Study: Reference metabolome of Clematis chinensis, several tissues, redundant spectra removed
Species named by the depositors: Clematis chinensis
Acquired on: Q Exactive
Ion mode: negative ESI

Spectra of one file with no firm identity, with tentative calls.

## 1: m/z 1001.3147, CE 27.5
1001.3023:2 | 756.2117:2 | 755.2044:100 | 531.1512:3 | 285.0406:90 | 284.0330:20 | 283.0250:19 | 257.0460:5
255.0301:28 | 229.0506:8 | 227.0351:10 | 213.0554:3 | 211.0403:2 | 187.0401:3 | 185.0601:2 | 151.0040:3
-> Likely formula C44H58O26 ([M-H]-, ion C44H57O26-). Estimated probability 0.88.
Peak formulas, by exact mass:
227.0351 = C13H7O4-
229.0506 = C13H9O4-
257.0460 = C14H9O5-
284.0330 = C15H8O6-•
285.0406 = C15H9O6-
755.2044 = C33H39O20-

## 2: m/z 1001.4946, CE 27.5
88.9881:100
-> Ion formula probably C49H77O21-. Estimated probability 0.81.
Peak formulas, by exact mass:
88.9881 = C2HO4-

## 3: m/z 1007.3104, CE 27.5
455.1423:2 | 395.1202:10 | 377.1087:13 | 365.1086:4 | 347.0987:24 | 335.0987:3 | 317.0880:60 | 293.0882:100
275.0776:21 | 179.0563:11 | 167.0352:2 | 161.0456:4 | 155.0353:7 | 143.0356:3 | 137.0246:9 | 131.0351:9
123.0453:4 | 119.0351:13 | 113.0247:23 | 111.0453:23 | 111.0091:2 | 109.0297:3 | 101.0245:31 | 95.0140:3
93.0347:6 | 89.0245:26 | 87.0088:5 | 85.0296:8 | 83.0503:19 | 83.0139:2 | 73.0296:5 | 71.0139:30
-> Small ions: 155.0353 C7H7O4-, 113.0247 C5H5O3-, 111.0453 C6H7O2-, 101.0245 C4H5O3-, 93.0347 C6H5O-, 89.0245 C3H5O3-, 85.0296 C4H5O2-, 83.0503 C5H7O-, 71.0139 C3H3O2-.

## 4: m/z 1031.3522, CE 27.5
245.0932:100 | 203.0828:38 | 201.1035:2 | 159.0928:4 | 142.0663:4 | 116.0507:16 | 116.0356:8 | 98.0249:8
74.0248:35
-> Small ions: 116.0507 C8H6N-, 116.0356 C4H6NO3-, 98.0249 C4H4NO2-, 74.0248 C2H4NO2-.

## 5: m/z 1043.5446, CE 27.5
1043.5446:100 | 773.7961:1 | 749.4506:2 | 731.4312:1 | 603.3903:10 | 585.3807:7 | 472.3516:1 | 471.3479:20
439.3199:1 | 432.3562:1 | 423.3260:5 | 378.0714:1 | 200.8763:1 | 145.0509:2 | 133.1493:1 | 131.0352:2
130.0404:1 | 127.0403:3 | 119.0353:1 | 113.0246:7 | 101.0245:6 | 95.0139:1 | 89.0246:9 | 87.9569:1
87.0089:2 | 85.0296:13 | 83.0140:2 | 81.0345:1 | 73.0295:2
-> Likely formula C52H84O21 ([M-H]-, ion C52H83O21-). Estimated probability 0.98.
Structure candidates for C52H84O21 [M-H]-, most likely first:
CC1OC(OC2C(OC3CCC4(C)C(CCC5(C)C4CC=C4C6CC(C)(C)CCC6(C(=O)O)CCC45C)C3(C)CO)OCC(O)C2O)C(O)C(OC2OC(CO)C(OC3OCC(O)C(O)C3O)C(O)C2O)C1O (16%)
CC1OC(OC2C(OC3CCC4(C)C(CCC5(C)C4CC=C4C6CC(C)(C)CCC6(C(=O)O)CCC45C)C3(C)CO)OCC(O)C2O)C(O)C(OC2OCC(OC3OC(CO)C(O)C(O)C3O)C(O)C2O)C1O (5%)
CC1OC(OC2C(OC3CCC4(C)C(CCC5(C)C4CC=C4C6CC(C)(C)CCC6(C(=O)OC6OC(CO)C(O)C(O)C6O)CCC45C)C3(C)CO)OCC(O)C2O)C(O)C(OC2OC(CO)C(O)C2O)C1O (in silico) (3%)
none of these (76%)
Peak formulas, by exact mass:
73.0295 = C3H5O2-
81.0345 = C5H5O-
83.0140 = C4H3O2-
85.0296 = C4H5O2-
87.0089 = C3H3O3-
89.0246 = C3H5O3-
95.0139 = C5H3O2-
101.0245 = C4H5O3-
113.0246 = C5H5O3-
119.0353 = C4H7O4-
127.0403 = C6H7O3-
131.0352 = C5H7O4-
145.0509 = C6H9O4-
423.3260 = C29H43O2-
471.3479 = C30H47O4-
585.3807 = C35H53O7-
603.3903 = C35H55O8-
749.4506 = C41H65O12-
1043.5446 = C52H83O21- precursor

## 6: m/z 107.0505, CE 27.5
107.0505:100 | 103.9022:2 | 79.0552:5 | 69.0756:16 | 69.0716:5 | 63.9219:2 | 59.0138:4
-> Ion formula probably C7H7O-.

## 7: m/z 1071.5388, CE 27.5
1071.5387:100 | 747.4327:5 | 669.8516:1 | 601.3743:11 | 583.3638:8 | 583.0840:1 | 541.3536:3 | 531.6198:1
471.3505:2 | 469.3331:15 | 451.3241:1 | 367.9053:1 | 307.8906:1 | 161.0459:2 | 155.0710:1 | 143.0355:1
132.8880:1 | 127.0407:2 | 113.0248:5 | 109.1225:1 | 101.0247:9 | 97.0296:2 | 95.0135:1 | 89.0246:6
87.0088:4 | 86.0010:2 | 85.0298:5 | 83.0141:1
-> [M-H]- of C53H84O22; a weak lead is CC1OC(OC2C(C(=O)O)OC(OC3CCC4(C)C(CCC5(C)C4CC=C4C6CC(C)(C)CCC6(C(=O)OC6OC(CO)C(O)C(O)C6O)CCC45C)C3(C)C)C(O)C2O)C(OC2OCC(O)C(O)C2O)C(O)C1O or something close to it. Class: Prenol lipids. Estimated probability 0.51.
Peak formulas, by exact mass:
83.0141 = C4H3O2-
85.0298 = C4H5O2-
87.0088 = C3H3O3-
89.0246 = C3H5O3-
95.0135 = C5H3O2-
97.0296 = C5H5O2-
101.0247 = C4H5O3-
113.0248 = C5H5O3-
127.0407 = C6H7O3-
143.0355 = C6H7O4-
155.0710 = C8H11O3-
161.0459 = C6H9O5-
451.3241 = C30H43O3-
469.3331 = C30H45O4-
471.3505 = C30H47O4-
601.3743 = C35H53O8-
747.4327 = C41H63O12-
1071.5387 = C53H83O22- precursor

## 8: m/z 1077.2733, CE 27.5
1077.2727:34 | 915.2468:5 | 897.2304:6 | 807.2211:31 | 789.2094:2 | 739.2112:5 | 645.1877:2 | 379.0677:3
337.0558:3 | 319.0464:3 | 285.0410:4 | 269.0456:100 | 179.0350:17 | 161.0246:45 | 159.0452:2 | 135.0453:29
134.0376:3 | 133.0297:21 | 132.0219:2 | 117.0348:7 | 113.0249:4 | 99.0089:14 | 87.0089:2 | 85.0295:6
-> Ion formula probably C48H53O28-. Estimated probability 0.83.
Peak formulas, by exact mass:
85.0295 = C4H5O2-
99.0089 = C4H3O3-
117.0348 = C8H5O-
133.0297 = C8H5O2-
135.0453 = C8H7O2-
161.0246 = C9H5O3-
179.0350 = C9H7O4-
269.0456 = C15H9O5-
285.0410 = C15H9O6-
739.2112 = C33H39O19-
807.2211 = C33H43O23-
897.2304 = C39H45O24-
1077.2727 = C48H53O28- precursor
